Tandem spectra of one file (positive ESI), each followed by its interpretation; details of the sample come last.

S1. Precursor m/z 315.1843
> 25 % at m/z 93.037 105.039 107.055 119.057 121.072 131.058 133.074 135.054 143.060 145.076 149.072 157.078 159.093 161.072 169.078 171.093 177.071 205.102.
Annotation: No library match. No confident formula. It comes off at 1.0 min.

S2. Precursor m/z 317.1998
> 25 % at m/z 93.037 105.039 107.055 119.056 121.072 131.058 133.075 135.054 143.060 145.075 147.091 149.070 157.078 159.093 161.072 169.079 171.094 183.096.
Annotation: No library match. No confident formula. It comes off at 1.3 min.

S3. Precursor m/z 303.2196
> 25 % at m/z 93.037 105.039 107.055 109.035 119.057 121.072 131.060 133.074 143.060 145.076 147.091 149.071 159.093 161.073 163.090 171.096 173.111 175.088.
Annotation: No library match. No confident formula. It comes off at 1.1 min.

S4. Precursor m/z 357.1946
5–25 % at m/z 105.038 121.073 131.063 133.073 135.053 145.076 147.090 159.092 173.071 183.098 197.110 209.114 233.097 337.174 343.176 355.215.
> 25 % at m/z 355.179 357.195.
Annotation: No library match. No confident formula. It comes off at 1.6 min.

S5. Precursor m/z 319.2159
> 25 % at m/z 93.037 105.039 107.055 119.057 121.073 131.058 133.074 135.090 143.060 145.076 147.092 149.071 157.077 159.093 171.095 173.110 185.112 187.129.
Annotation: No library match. No confident formula. It comes off at 1.9 min.

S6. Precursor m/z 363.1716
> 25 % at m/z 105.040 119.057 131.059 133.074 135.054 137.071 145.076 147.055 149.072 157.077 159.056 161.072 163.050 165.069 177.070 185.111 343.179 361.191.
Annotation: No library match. No confident formula. Small ions: 137.071 C7H9N2O+. It comes off at 1.6 min.

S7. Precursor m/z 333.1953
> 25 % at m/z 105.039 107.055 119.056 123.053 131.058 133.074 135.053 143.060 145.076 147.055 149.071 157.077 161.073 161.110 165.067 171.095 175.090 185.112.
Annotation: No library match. No confident formula. It comes off at 1.5 min.

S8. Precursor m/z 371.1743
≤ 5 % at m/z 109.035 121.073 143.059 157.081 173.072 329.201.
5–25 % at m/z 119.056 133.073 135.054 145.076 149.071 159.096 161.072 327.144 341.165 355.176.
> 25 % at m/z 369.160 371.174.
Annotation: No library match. No confident formula. It comes off at 1.8 min.

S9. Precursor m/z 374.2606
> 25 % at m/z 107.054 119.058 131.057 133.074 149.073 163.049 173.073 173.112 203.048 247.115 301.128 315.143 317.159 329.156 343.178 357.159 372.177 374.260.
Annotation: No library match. No confident formula. It comes off at 1.4 min.

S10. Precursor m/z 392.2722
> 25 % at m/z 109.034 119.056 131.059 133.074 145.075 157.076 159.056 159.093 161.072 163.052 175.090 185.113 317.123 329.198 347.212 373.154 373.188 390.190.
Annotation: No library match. No confident formula. It comes off at 1.3 min.

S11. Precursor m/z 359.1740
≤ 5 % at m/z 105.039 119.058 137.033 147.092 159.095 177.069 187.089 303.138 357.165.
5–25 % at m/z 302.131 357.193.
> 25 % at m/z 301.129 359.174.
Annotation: Reads as metal adduct ion. It comes off at 1.1 min.

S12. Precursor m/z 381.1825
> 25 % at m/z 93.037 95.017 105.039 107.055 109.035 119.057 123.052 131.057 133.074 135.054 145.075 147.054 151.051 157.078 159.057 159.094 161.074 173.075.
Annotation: Ion formula probably C22H25N2O4+. A better scan would help confirm this. It comes off at 1.1 min.

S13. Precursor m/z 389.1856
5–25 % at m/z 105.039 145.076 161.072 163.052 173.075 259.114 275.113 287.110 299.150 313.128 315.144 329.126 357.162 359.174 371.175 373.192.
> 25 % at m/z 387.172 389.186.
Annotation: Ion formula probably C19H26ClN6O+. A better scan would help confirm this. It comes off at 1.6 min.

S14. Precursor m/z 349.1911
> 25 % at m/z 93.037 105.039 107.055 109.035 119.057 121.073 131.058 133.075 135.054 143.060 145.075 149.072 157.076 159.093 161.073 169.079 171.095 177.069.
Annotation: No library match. No confident formula. It comes off at 1.9 min.

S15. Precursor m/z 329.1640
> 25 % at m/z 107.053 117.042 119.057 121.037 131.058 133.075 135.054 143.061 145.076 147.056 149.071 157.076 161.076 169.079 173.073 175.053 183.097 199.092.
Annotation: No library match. No confident formula. It comes off at 1.5 min.

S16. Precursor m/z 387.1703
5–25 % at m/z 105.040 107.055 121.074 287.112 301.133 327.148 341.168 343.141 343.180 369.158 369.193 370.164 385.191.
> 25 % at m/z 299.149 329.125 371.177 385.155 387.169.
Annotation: Ion formula probably C24H23N2O3+. A better scan would help confirm this. It comes off at 1.9 min.

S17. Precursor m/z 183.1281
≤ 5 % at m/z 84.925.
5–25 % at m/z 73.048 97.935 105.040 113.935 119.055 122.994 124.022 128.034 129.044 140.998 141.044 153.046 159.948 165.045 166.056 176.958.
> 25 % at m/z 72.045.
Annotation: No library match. No confident formula. It comes off at 1.0 min.

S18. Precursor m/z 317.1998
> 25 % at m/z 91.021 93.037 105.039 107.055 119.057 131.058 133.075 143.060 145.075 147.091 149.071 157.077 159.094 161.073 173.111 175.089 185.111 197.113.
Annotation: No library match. No confident formula. It comes off at 1.7 min.

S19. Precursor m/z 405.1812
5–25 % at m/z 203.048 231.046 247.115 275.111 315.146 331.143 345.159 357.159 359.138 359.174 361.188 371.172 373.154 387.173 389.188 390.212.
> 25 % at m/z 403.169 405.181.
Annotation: Ion formula probably C24H25N2O4+. A better scan would help confirm this. It comes off at 1.0 min.

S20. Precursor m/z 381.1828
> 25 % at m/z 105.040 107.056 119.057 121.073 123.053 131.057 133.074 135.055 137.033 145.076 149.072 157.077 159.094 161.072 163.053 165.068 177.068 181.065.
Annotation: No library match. No confident formula. It comes off at 1.5 min.

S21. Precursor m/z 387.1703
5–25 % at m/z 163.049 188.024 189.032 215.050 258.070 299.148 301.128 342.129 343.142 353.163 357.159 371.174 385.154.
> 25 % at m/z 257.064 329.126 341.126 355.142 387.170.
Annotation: Ion formula probably C24H23N2O3+. A better scan would help confirm this. It comes off at 1.0 min.

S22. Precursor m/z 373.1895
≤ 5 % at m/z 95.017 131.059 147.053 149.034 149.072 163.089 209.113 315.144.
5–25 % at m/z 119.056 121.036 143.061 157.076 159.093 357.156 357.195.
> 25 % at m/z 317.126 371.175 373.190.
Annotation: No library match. No confident formula. Losses from the precursor: C4H8 to 317.126. It comes off at 0.9 min.

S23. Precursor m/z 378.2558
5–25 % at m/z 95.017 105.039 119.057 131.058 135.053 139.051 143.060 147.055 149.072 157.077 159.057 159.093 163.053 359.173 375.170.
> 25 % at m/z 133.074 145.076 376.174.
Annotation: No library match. No confident formula. Small ions: 139.051 C6H7N2O2+. It comes off at 0.9 min.

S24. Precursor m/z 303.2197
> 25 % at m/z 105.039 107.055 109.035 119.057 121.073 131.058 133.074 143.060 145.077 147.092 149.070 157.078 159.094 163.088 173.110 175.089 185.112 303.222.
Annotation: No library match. No confident formula. It comes off at 1.9 min.

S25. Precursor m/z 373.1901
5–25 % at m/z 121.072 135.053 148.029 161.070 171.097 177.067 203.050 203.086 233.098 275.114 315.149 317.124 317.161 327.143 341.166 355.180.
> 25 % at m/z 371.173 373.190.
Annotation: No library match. No confident formula. It comes off at 1.5 min.

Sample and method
Sample origin: Sarcophyton glaucum
Instrument: maXis
Sample: genotype: clade D; material: soft coral tissue, dried; method: C18 reverse phase, ESI positive, maXis; latitude and longitude as deposited: 7.27 N, 134.53 E; extract: dichloromethane-methanol (1:1)
Dataset: Sarcophyton coral samples from Palau
Keywords: coral
